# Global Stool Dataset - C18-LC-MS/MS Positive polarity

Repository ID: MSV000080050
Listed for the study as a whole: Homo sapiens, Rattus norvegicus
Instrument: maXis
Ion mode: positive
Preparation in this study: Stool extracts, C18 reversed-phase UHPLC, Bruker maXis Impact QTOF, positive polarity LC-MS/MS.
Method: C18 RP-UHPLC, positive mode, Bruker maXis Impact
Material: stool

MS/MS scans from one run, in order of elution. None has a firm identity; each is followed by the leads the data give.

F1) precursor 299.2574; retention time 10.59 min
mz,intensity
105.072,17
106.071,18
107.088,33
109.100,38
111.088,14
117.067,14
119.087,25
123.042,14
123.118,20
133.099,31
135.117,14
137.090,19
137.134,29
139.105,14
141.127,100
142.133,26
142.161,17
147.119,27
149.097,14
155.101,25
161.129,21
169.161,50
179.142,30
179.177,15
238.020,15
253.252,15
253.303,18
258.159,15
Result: The ion is C18H35O3+. Much of the strong signal is not assigned to this ion.

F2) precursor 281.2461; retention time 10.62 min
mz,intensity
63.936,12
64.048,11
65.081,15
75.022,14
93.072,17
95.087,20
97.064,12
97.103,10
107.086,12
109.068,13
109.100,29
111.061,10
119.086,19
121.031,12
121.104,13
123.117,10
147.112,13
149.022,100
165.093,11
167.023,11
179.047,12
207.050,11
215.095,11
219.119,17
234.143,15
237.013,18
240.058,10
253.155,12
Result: Ion formula probably C18H33O2+. Much of the strong signal is not assigned to this ion.

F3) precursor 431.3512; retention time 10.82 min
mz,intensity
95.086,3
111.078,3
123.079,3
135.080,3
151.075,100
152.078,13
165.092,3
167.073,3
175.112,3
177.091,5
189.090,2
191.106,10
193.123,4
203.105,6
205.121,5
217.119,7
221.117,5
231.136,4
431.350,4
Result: Ion C28H47O3+, likely [M+H]+ of C28H46O3; structure open. Likely class: Prenol lipids. Estimated probability 0.83.
Ranked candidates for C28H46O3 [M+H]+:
8% Cc1c(O)cc2c(c1C)OC(C)(C(=O)CCC(C)CCCC(C)CCCC(C)C)CC2 (in silico)
4% Cc1c(O)cc2c(c1C)OC(C)(CCCC(C)CCCC(C)CCCC(C)C)CC2=O
88% something else
Peaks:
151.075 C9H11O2+
191.106 C12H15O2+
205.121 C13H17O2+
221.117 C13H17O3+
431.350 C28H47O3+ (precursor)

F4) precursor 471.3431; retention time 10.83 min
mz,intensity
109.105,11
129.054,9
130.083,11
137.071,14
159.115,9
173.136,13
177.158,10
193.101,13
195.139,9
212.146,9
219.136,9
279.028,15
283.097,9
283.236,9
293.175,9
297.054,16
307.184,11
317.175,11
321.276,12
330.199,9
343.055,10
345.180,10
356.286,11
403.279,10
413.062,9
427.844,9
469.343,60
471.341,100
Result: Neutral losses: C5H8 to 403.279.

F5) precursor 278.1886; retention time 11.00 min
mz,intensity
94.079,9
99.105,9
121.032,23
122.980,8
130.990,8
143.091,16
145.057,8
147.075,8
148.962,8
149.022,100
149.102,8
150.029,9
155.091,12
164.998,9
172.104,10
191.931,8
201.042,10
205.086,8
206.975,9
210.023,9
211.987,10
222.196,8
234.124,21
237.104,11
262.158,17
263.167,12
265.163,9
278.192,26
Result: Ion formula probably C20H24N+. This scan alone may not settle the call. Much of the strong signal is not assigned to this ion.

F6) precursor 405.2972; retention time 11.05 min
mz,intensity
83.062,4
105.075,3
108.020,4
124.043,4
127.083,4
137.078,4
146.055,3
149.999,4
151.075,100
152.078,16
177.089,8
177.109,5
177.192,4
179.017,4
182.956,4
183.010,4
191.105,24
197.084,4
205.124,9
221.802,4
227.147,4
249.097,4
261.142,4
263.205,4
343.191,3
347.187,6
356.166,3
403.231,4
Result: Ion formula probably C25H41O4+. This scan alone may not settle the call. Estimated probability 0.82.
Ranked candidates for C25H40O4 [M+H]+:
15% 11'-Carboxy-gamma-chromanol, Cc1c(O)cc2c(c1C)OC(C)(CCCC(C)CCCC(C)CCC(=O)O)CC2
85% something else
Peaks:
151.075 C9H11O2+
177.089 C11H13O2+

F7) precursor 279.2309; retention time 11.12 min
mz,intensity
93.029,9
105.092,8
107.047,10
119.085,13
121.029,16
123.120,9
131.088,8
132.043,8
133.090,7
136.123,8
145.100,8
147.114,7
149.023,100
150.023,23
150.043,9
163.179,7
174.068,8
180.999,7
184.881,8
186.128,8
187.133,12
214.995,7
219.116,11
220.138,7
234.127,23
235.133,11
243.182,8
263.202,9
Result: Ion formula probably C18H31O2+. Much of the strong signal is not assigned to this ion.

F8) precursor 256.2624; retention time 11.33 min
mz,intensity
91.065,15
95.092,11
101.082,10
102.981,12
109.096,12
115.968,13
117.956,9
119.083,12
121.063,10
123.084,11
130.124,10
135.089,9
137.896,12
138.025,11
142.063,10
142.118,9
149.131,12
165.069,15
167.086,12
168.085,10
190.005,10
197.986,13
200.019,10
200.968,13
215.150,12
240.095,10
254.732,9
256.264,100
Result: Ion formula probably C16H34NO+. Much of the strong signal is not assigned to this ion.

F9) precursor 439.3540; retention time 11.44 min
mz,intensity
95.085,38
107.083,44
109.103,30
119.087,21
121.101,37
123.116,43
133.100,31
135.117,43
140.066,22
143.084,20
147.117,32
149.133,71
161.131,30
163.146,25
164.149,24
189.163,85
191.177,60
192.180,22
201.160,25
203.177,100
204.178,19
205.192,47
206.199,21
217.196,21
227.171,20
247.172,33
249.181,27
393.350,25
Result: Ion formula probably C30H47O2+. Much of the strong signal is not assigned to this ion.

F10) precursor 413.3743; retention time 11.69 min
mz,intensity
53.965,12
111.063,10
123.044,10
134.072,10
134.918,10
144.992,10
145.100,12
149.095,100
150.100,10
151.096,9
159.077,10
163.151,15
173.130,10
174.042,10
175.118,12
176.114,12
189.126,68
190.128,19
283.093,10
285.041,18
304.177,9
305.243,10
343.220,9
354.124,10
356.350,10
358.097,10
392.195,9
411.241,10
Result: Ion formula probably C29H49O+. This scan alone may not settle the call.

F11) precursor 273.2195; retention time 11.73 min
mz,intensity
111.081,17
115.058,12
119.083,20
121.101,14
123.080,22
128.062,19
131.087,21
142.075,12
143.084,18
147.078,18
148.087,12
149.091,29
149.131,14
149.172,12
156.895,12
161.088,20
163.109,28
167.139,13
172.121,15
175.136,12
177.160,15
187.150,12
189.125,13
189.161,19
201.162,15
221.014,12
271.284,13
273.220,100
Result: The ion is C19H29O+. This scan alone may not settle the call. Much of the strong signal is not assigned to this ion.

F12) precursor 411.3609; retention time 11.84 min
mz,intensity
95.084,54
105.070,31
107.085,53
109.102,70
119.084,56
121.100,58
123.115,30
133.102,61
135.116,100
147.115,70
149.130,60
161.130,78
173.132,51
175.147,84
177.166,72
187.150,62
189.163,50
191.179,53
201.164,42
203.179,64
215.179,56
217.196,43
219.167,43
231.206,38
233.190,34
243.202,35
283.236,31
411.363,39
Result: Ion C29H47O+, likely [M+H]+ of C29H46O; structure open.

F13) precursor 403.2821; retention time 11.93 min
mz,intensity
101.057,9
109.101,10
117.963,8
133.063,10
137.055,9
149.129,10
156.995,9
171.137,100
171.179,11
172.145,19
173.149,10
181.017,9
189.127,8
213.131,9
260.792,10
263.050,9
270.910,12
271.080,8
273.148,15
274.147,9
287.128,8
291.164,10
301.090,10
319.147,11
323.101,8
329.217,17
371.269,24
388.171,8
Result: Ion formula probably C25H39O4+. This scan alone may not settle the call. Estimated probability 0.78.
Peaks:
109.101 C8H13+
171.137 C10H19O2+
189.127 C13H17O+
273.148 C17H21O3+

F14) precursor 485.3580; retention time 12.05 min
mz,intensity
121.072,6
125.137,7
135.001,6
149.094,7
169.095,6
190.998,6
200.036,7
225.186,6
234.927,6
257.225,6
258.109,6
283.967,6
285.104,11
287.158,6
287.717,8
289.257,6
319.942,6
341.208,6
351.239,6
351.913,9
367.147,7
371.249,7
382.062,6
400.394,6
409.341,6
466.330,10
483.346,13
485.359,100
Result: Ion formula probably C29H50NaO4+. This ion alone may not settle the call.

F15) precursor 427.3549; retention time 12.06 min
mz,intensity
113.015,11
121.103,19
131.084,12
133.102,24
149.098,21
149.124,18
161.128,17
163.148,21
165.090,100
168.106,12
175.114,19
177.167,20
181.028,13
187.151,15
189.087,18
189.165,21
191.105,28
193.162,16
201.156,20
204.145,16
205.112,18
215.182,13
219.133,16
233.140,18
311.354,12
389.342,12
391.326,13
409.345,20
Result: Ion formula probably C29H47O2+. Much of the strong signal is not assigned to this ion.

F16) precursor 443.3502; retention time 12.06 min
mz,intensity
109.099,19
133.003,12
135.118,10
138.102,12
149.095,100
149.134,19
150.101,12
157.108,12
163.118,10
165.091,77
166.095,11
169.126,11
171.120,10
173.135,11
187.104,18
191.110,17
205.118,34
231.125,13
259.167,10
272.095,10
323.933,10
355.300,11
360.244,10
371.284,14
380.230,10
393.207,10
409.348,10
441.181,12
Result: Ion formula probably C29H47O3+. Much of the strong signal is not assigned to this ion.

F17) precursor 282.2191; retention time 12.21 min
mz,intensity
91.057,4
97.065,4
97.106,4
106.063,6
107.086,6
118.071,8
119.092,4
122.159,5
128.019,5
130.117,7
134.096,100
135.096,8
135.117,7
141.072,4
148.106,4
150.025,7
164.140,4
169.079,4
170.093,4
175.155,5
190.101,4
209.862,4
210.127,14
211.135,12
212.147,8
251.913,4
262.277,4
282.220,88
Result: Likely DBDPA, CC(C)(C)c1ccc(Nc2ccc(C(C)(C)C)cc2)cc1 or a close isomer (C20H27N, [M+H]+). This scan alone may not settle the call. Estimated probability 0.71.
Ranked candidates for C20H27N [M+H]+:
47% DBDPA, CC(C)(C)c1ccc(Nc2ccc(C(C)(C)C)cc2)cc1
12% N-phenyl-4-(2,4,4-trimethylpentan-2-yl)aniline, CC(C)(C)CC(C)(C)c1ccc(Nc2ccccc2)cc1
41% something else
Peaks:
134.096 C9H12N+
135.117 C10H15+
210.127 C15H16N+ loss of C5H12
211.135 C15H17N+•
282.220 C20H28N+ (precursor)

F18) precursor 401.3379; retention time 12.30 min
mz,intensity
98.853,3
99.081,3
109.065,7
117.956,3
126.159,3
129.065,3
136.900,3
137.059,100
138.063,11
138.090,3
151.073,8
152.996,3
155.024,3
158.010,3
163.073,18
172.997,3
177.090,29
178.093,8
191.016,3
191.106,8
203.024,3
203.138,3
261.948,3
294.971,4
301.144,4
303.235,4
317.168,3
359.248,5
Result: Ion formula probably C27H45O2+. This scan alone may not settle the call. Estimated probability 0.82.
Ranked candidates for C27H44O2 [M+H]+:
17% CC(C)=CCCC(C)CCCC(C)CCCC1(C)CCc2cc(O)cc(C)c2O1
7% CC(=CCCC(C)CCCC1(C)CCc2cc(O)cc(C)c2O1)CCCC(C)C
7% CC(=CCCC1(C)CCc2cc(O)cc(C)c2O1)CCCC(C)CCCC(C)C
69% something else
Peaks:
109.065 C7H9O+
137.059 C8H9O2+
177.090 C11H13O2+
191.106 C12H15O2+

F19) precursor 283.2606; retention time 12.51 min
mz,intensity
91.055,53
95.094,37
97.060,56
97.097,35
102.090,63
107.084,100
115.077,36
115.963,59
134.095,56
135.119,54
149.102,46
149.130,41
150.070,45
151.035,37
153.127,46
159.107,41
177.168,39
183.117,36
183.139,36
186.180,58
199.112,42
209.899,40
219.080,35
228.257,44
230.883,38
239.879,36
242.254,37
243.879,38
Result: Ion formula probably C18H35O2+. This scan alone may not settle the call. Much of the strong signal is not assigned to this ion.
